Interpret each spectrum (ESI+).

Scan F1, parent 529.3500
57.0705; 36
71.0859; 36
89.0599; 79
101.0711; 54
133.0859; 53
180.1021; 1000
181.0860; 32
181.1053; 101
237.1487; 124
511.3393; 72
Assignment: Ion formula C30H50NaO6+; adduct and structure open. This scan alone may not settle the call. Much of the strong signal is not assigned to this ion. Elutes at 5.1 min.

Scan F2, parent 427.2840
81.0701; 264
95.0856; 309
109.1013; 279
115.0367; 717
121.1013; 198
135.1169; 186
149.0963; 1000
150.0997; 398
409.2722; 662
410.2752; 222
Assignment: [M+Na]+ of C25H40O4; a weak lead is COC(=O)CCC(C)C1CCC2C3CC(=O)C4CC(O)CCC4(C)C3CCC12C or something close to it. Another ion of the same compound would help confirm this. (p = 0.62). Elutes at 5.2 min.
Peak assignments: 81.0701 C6H9+ | 95.0856 C7H11+ | 109.1013 C8H13+ | 115.0367 C3H8NaO3+ | 121.1013 C9H13+ | 135.1169 C10H15+ | 149.0963 C10H13O+ | 409.2722 C25H38NaO3+ loss of H2O

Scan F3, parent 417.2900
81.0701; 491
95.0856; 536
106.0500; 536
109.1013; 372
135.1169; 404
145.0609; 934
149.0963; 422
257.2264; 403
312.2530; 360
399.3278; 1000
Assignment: Small ions: 145.0609 C5H9N2O3+, 135.1169 C10H15+, 109.1013 C8H13+, 106.0500 C3H8NO3+, 95.0856 C7H11+, 81.0701 C6H9+. Elutes at 5.1 min.

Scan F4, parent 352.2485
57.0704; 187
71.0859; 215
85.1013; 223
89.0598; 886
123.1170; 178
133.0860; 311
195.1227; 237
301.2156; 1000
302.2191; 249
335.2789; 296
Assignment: Best ion formula, uncertain: C20H34NO4+. (p = 0.76). Elutes at 5.2 min.
Candidates for C20H30O4 [M+NH4]+, with the chance of each: CC(C)(OO)C1=CC2=CCC3C(C)(C(=O)O)CCCC3(C)C2CC1 (7%) | 9,13-Epidioxy-8(14)-abieten-18-oic acid, CC(C)C12C=C3CCC4C(C)(C(=O)O)CCCC4(C)C3(CC1)OO2 (6%) | CC(C)C1=CC23CCC4C(C)(C(=O)O)CCCC4(C)C2CC1OO3 (4%) | none of these (83%)
Peak assignments: 57.0704 C4H9+ | 71.0859 C5H11+ | 85.1013 C6H13+ | 123.1170 C9H15+

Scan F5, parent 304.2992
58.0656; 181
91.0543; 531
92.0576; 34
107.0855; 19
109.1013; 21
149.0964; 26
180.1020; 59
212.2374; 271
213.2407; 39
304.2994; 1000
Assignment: [M]+ of C21H38N; a weak lead is Benzododecinium, CCCCCCCCCCCC[N+](C)(C)Cc1ccccc1 or something close to it. (p = 0.65). Elutes at 5.2 min.
Candidates for C21H38N [M]+, with the chance of each: Benzododecinium, CCCCCCCCCCCC[N+](C)(C)Cc1ccccc1 (65%) | none of these (35%)
Peak assignments: 58.0656 C3H8N+ | 91.0543 C7H7+ | 212.2374 C14H30N+ loss of C7H8 | 304.2994 C21H38N+ (precursor)

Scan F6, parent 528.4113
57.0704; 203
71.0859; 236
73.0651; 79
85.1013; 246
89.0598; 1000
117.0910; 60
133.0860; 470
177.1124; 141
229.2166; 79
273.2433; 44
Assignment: [M+NH4]+ of C26H54O9; probably CCCCCCCCCCOCCOCCOCCOCCOCCOCCOCCOCCO or a near isomer. Likely class: Organooxygen compounds. (p = 0.71). Elutes at 5.2 min.
Candidates for C26H54O9 [M+NH4]+, with the chance of each: CCCCCCCCCCOCCOCCOCCOCCOCCOCCOCCOCCO (71%) | none of these (29%)
Peak assignments: 57.0704 C4H9+ | 71.0859 C5H11+ | 73.0651 C4H9O+ | 85.1013 C6H13+ | 89.0598 C4H9O2+ | 117.0910 C6H13O2+ | 133.0860 C6H13O3+ | 177.1124 C8H17O4+ | 229.2166 C14H29O2+ | 273.2433 C16H33O3+

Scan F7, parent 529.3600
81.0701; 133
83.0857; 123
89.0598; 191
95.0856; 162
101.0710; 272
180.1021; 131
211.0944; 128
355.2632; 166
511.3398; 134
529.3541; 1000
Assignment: Small ions: 101.0710 C4H9N2O+, 95.0856 C7H11+, 89.0598 C4H9O2+, 83.0857 C6H11+, 81.0701 C6H9+. Commonly read as 89.0598 (polyethylene glycol unit), though other structures fit. Candidate ion formulas, none certain: C26H49N4O7+ (score 0.08, explains 95%). Elutes at 5.1 min.

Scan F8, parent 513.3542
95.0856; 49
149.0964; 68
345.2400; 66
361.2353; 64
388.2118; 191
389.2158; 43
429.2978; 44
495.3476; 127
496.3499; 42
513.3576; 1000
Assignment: Best ion formula, uncertain: C30H50NaO5+. (p = 0.61). Elutes at 5.1 min.
Peak assignments: 95.0856 C7H11+ | 149.0964 C10H13O+ | 345.2400 C20H34NaO3+ | 361.2353 C20H34NaO4+ | 495.3476 C30H48NaO4+ loss of H2O | 513.3576 C30H50NaO5+ (precursor)

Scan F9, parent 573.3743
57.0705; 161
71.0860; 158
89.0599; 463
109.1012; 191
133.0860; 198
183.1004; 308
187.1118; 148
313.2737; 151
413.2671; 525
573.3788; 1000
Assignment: Best ion formula, uncertain: C32H54NaO7+. Another ion of the same compound would help confirm this. (p = 0.71). Elutes at 5.1 min.
Peak assignments: 57.0705 C4H9+ | 71.0860 C5H11+ | 109.1012 C8H13+ | 183.1004 C8H16NaO3+ | 187.1118 C13H15O+ | 313.2737 C19H37O3+ | 413.2671 C24H38NaO4+ | 573.3788 C32H54NaO7+ (precursor)

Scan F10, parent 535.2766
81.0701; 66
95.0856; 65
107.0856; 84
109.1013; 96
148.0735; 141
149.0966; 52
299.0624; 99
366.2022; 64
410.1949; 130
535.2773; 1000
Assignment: Likely formula C29H40N2O6 ([M+Na]+, ion C29H40N2NaO6+). Another ion of the same compound would help confirm this. (p = 0.76). Elutes at 5.0 min.
Peak assignments: 81.0701 C6H9+ | 95.0856 C7H11+ | 107.0856 C8H11+ | 109.1013 C8H13+ | 148.0735 C7H11NNaO+ | 149.0966 C10H13O+ | 299.0624 C13H12N2NaO5+ | 535.2773 C29H40N2NaO6+ (precursor)

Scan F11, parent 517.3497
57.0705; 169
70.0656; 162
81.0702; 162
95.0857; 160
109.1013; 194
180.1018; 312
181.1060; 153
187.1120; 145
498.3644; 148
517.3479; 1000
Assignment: Small ions: 109.1013 C8H13+, 95.0857 C7H11+, 81.0702 C6H9+, 70.0656 C4H8N+, 57.0705 C4H9+. Commonly read as 70.0656 (proline immonium), though other structures fit. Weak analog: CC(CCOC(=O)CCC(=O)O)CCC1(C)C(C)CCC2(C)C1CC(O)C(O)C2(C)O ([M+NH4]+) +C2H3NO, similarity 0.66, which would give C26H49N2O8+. Elutes at 5.1 min.

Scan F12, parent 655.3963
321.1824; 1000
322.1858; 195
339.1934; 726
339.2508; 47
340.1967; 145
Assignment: Best ion formula, uncertain: C40H56NaO6+. (p = 0.75). Elutes at 5.1 min.
Peak assignments: 321.1824 C20H26NaO2+ | 339.1934 C20H28NaO3+ | 339.2508 C18H36NaO4+

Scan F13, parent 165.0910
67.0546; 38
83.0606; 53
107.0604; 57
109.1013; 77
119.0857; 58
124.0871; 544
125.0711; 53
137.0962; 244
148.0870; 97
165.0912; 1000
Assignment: Ion formula C10H13O2+; adduct and structure open. Elutes at 5.1 min.

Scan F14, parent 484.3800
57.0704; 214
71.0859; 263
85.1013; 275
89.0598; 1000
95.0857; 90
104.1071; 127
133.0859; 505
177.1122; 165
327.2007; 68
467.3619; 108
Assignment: Small ions: 104.1071 C5H14NO+, 95.0857 C7H11+, 89.0598 C4H9O2+, 85.1013 C6H13+, 71.0859 C5H11+, 57.0704 C4H9+. Commonly read as 89.0598 (polyethylene glycol unit), though other structures fit. Elutes at 5.2 min.

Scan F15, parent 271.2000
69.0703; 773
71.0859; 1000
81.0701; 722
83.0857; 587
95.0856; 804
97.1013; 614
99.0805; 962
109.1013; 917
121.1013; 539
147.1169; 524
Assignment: Small ions: 121.1013 C9H13+, 109.1013 C8H13+, 97.1013 C7H13+, 95.0856 C7H11+, 83.0857 C6H11+, 81.0701 C6H9+, 71.0859 C5H11+, 69.0703 C5H9+. Candidate ion formulas, none certain: C14H27N2O3+ (score 0.15, explains 92%). Elutes at 5.2 min.

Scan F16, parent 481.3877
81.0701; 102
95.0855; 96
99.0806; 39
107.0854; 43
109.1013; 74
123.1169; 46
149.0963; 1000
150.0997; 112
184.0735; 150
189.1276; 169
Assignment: Best ion formula, uncertain: C29H53O5+. Another ion of the same compound would help confirm this. (p = 0.79). Elutes at 5.0 min.
Peak assignments: 81.0701 C6H9+ | 95.0855 C7H11+ | 107.0854 C8H11+ | 109.1013 C8H13+ | 123.1169 C9H15+ | 149.0963 C10H13O+ | 184.0735 C9H12O4+• | 189.1276 C13H17O+

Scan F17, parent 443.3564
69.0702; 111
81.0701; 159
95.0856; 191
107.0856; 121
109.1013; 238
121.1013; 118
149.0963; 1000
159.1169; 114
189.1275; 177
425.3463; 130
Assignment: Neutral losses: H2O to 425.3463. Small ions: 159.1169 C12H15+, 121.1013 C9H13+, 109.1013 C8H13+, 107.0856 C8H11+, 95.0856 C7H11+, 81.0701 C6H9+, 69.0702 C5H9+. Candidate ion formulas, none certain: C23H47N4O4+ (score 0.48, explains 100%). Elutes at 5.0 min.

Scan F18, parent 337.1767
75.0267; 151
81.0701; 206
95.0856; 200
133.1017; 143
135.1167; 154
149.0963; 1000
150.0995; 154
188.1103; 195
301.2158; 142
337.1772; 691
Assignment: [M+Na]+ of C20H26O3; a weak lead is 4-Oxoretinoic acid, CC(C=CC1=C(C)C(=O)CCC1(C)C)=CC=CC(C)=CC(=O)O or something close to it. This scan alone may not settle the call. (p = 0.50). Elutes at 5.1 min.
Candidates for C20H26O3 [M+Na]+, with the chance of each: 4-Oxoretinoic acid, CC(C=CC1=C(C)C(=O)CCC1(C)C)=CC=CC(C)=CC(=O)O (28%) | CC(C)C1=C2C3CC=C(C=O)CC(=O)C3(C)CCC2(C=O)CC1 (4%) | Momilactone A, C=CC1(C)CCC2C(=CC3OC(=O)C4(C)C(=O)CCC2(C)C34)C1 (4%) | DACP analog of retinoic acid, CC(=O)C1=C(C=CC(C)=CC=CC(C)=CC(=O)O)C(C)(C)CC1 (3%) | none of these (61%)
Peak assignments: 81.0701 C6H9+ | 95.0856 C7H11+ | 133.1017 C10H13+ | 135.1167 C10H15+ | 149.0963 C10H13O+ | 337.1772 C20H26NaO3+ (precursor)

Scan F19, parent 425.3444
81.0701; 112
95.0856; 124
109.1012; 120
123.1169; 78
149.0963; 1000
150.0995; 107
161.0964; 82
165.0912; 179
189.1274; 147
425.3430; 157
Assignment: [M+H]+ of C29H44O2; a weak lead is alpha-Tocotrienol, CC(C)=CCCC(C)=CCCC(C)=CCCC1(C)CCc2c(C)c(O)c(C)c(C)c2O1 or something close to it. Likely class: Prenol lipids. (p = 0.51). Elutes at 5.2 min.
Candidates for C29H44O2 [M+H]+, with the chance of each: alpha-Tocotrienol, CC(C)=CCCC(C)=CCCC(C)=CCCC1(C)CCc2c(C)c(O)c(C)c(C)c2O1 (31%) | CC(=CCCC(C)=CCCC(C)=CCCC1(C)CCc2c(C)cc(C)c(C)c2O1)CO (in silico) (6%) | CC(C)C1=C2C3CCC4C(C)(CCC5C(C)(C)CCCC54C)C3CCC2(C=O)CC1=O (3%) | none of these (60%)
Peak assignments: 81.0701 C6H9+ | 95.0856 C7H11+ | 109.1012 C8H13+ | 123.1169 C9H15+ | 149.0963 C10H13O+ | 161.0964 C11H13O+ | 165.0912 C10H13O2+ | 189.1274 C13H17O+ | 425.3430 C29H45O2+ (precursor)

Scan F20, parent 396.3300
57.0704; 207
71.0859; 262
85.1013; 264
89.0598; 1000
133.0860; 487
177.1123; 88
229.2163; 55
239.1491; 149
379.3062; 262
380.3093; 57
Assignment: [M+NH4]+ of C20H42O6; a weak lead is 2-[2-[2-[2-(2-decoxyethoxy)ethoxy]ethoxy]ethoxy]ethanol, CCCCCCCCCCOCCOCCOCCOCCOCCO or something close to it. Likely class: Organooxygen compounds. (p = 0.52). Elutes at 5.2 min.
Candidates for C20H42O6 [M+NH4]+, with the chance of each: 2-[2-[2-[2-(2-decoxyethoxy)ethoxy]ethoxy]ethoxy]ethanol, CCCCCCCCCCOCCOCCOCCOCCOCCO (52%) | CCCCC(C)CCCCOCCOCCOCCOCCOCCO (6%) | CCCCCCC(C)CCOCCOCCOCCOCCOCCO (5%) | CC(C)CCCCCCCOCCOCCOCCOCCOCCO (4%) | CCCCCC(C)CCCOCCOCCOCCOCCOCCO (4%) | none of these (29%)
Peak assignments: 57.0704 C4H9+ | 71.0859 C5H11+ | 85.1013 C6H13+ | 89.0598 C4H9O2+ | 133.0860 C6H13O3+ | 177.1123 C8H17O4+ | 239.1491 C10H23O6+ | 379.3062 C20H43O6+ loss of NH3

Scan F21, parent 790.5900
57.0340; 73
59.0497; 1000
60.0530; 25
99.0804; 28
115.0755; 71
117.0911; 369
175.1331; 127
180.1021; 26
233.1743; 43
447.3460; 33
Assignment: [M+NH4]+ of C39H80O14, probably CC(O)COC(C)COC(C)COC(C)COC(C)COC(C)COC(C)COC(C)COC(C)COC(C)COC(C)COC(C)COC(C)CO. Likely class: Organooxygen compounds. (p = 0.77). Elutes at 5.2 min.
Candidates for C39H80O14 [M+NH4]+, with the chance of each: CC(O)COC(C)COC(C)COC(C)COC(C)COC(C)COC(C)COC(C)COC(C)COC(C)COC(C)COC(C)COC(C)CO (77%) | none of these (23%)
Peak assignments: 57.0340 C3H5O+ | 59.0497 C3H7O+ | 115.0755 C6H11O2+ | 117.0911 C6H13O2+ | 175.1331 C9H19O3+ | 233.1743 C12H25O4+

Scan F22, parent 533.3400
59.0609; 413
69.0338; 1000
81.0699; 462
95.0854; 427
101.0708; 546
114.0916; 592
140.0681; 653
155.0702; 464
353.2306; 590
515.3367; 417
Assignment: Small ions: 114.0916 C6H12NO+, 101.0708 C4H9N2O+, 95.0854 C7H11+, 81.0699 C6H9+, 69.0338 C4H5O+, 59.0609 C2H7N2+. Elutes at 4.9 min.

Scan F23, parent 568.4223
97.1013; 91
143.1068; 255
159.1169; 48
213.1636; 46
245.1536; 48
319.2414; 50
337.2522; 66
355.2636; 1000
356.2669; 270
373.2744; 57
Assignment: Likely formula C32H54O7 ([M+NH4]+, ion C32H58NO7+). Much of the strong signal is not assigned to this ion. Elutes at 5.1 min.

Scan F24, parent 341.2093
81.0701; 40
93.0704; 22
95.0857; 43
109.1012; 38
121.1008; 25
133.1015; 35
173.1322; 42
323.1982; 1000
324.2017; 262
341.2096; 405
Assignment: Likely formula C20H30O3 ([M+Na]+, ion C20H30NaO3+). This scan alone may not settle the call. (p = 0.80). Elutes at 5.2 min.
Candidates for C20H30O3 [M+Na]+, with the chance of each: 12-Hydroxyabietic acid, CC(C)C1=CC2=CCC3C(C)(C(=O)O)CCCC3(C)C2CC1O (5%) | (Ent-7alpha)-7-Hydroxy-8(14),15-pimaradien-19-oic acid, C=CC1(C)C=C2C(O)CC3C(C)(C(=O)O)CCCC3(C)C2CC1 (5%) | none of these (90%)
Peak assignments: 81.0701 C6H9+ | 95.0857 C7H11+ | 173.1322 C13H17+ | 323.1982 C20H28NaO2+ loss of H2O | 341.2096 C20H30NaO3+ (precursor)

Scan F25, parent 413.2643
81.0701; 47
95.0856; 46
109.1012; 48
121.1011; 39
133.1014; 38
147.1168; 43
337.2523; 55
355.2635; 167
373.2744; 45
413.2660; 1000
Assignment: Likely formula C24H38O4 ([M+Na]+, ion C24H38NaO4+). (p = 0.97). Elutes at 5.0 min.
Candidates for C24H38O4 [M+Na]+, with the chance of each: Apocholic acid, CC(CCC(=O)O)C1CCC2=C3CCC4CC(O)CCC4(C)C3CC(O)C21C (21%) | 3a,7k-chenodeoxy-cholic-acid, CC(CCC(=O)O)C1CCC2C3C(=O)CC4CC(O)CCC4(C)C3CCC12C (19%) | 6beta-Hydroxy-3-oxo-5beta-cholan-24-oic Acid, CC(CCC(=O)O)C1CCC2C3CC(O)C4CC(=O)CCC4(C)C3CCC12C (6%) | 3beta-Hydroxy-11-oxo-5beta-cholan-24-oic Acid, CC(CCC(=O)O)C1CCC2C3CCC4CC(O)CCC4(C)C3C(=O)CC12C (6%) | none of these (48%)
Peak assignments: 81.0701 C6H9+ | 95.0856 C7H11+ | 109.1012 C8H13+ | 121.1011 C9H13+ | 133.1014 C10H13+ | 147.1168 C11H15+ | 355.2635 C24H35O2+ loss of H3NaO2 | 373.2744 C24H37O3+ loss of HNaO | 413.2660 C24H38NaO4+ (precursor)

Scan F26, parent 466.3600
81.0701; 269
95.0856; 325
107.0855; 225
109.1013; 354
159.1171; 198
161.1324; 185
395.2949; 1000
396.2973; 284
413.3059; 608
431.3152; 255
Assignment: Small ions: 161.1324 C12H17+, 159.1171 C12H15+, 109.1013 C8H13+, 107.0855 C8H11+, 95.0856 C7H11+, 81.0701 C6H9+. Elutes at 5.0 min.

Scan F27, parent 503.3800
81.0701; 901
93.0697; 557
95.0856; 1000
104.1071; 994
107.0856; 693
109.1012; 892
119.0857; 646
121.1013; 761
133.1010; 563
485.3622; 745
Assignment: Small ions: 133.1010 C10H13+, 121.1013 C9H13+, 119.0857 C9H11+, 109.1012 C8H13+, 107.0856 C8H11+, 104.1071 C5H14NO+, 95.0856 C7H11+, 93.0697 C7H9+, 81.0701 C6H9+. Commonly read as 104.1071 (choline), though other structures fit. Candidate ion formulas, none certain: C25H51N4O6+ (score 0.14, explains 94%). Elutes at 5.0 min.

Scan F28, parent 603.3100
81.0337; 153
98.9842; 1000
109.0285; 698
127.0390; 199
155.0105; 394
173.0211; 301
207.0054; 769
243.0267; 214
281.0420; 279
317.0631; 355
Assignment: Best ion formula, uncertain: C26H52O13P+. (p = 0.54). Elutes at 5.0 min.
Peak assignments: 81.0337 C5H5O+ | 98.9842 H4O4P+ | 109.0285 C6H5O2+ | 127.0390 C6H7O3+ | 155.0105 C3H8O5P+ | 173.0211 C3H10O6P+ | 207.0054 C6H8O6P+ | 243.0267 C6H12O8P+ | 281.0420 C9H14O8P+ | 317.0631 C9H18O10P+

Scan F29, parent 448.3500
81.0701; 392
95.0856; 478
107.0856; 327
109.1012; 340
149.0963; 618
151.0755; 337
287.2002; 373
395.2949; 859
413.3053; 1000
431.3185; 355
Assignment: Small ions: 109.1012 C8H13+, 107.0856 C8H11+, 95.0856 C7H11+, 81.0701 C6H9+. Elutes at 5.1 min.

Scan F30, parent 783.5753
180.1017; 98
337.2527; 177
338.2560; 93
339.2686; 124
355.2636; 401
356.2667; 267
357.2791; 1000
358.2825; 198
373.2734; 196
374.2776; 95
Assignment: [M+H]+ of C48H78O8; a weak lead is CC(CCC(=O)O)C1CCC2C3C(O)CC4CC(OC(=O)CCC(C)C5CCC6C7C(O)CC8CC(O)CCC8(C)C7CC(O)C56C)CCC4(C)C3CCC12C or something close to it. (p = 0.51). Elutes at 5.0 min.
Candidates for C48H78O8 [M+H]+, with the chance of each: CC(CCC(=O)O)C1CCC2C3C(O)CC4CC(OC(=O)CCC(C)C5CCC6C7C(O)CC8CC(O)CCC8(C)C7CC(O)C56C)CCC4(C)C3CCC12C (38%) | CC(CCC(=O)OC1CCC2(C)C(C1)CC(O)C1C2CC(O)C2(C)C(C(C)CCC(=O)O)CCC12)C1CCC2C3CCC4CC(O)CCC4(C)C3CC(O)C12C (10%) | CC(CCC(=O)OC1CCC2(C)C(C1)CC(O)C1C2CC(O)C2(C)C(C(C)CCC(=O)O)CCC12)C1CCC2C3C(O)CC4CC(O)CCC4(C)C3CCC12C (7%) | none of these (45%)
Peak assignments: 337.2527 C24H33O+ | 339.2686 C24H35O+ | 355.2636 C24H35O2+ | 357.2791 C24H37O2+ | 373.2734 C24H37O3+

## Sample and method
Source: Rattus norvegicus
Instrument: Q Exactive
Material: feces
Project: ONR RatStudy
Accession: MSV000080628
